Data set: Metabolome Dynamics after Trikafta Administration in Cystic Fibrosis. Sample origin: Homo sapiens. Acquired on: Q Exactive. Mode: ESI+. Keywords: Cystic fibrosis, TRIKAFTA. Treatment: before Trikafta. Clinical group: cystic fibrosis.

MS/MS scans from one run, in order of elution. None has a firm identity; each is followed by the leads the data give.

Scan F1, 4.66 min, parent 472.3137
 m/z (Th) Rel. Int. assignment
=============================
  70.0651        18  C4H8N+
  86.0964       100 C5H12N+
 132.1020        41 C6H14NO2+
 157.1336        14 C8H17N2O+
 197.1288        13 C10H17N2O2+
 203.1391        44 C9H19N2O3+
 215.1384         9 C10H19N2O3+
 296.1600        20 C14H22N3O4+
 381.2484        11 C19H33N4O4+ (loss of C3H9NO2)
 427.2533        12 C20H35N4O6+ (loss of C2H7N)
ID: Likely formula C22H41N5O6 ([M+H]+, ion C22H42N5O6+). A better scan would help confirm this.

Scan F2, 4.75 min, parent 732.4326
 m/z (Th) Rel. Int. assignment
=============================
  70.0652       100  C4H8N+
  72.0806         8 C4H10N+
  86.0963        33 C5H12N+
 115.0865        14 C5H11N2O+
 120.0807        35 C8H10N+
 157.0970        10 C7H13N2O2+
 226.1185        30 C10H16N3O3+
 339.2039         9
 415.2534        33
 504.2803        28 C25H38N5O6+
ID: Likely formula C36H57N7O9 ([M+H]+, ion C36H58N7O9+). A better scan would help confirm this.

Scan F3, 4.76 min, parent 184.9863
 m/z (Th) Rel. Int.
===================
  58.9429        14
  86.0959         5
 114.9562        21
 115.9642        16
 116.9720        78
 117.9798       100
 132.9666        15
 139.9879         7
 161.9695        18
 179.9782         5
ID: Reads as inorganic or metal-containing ion.
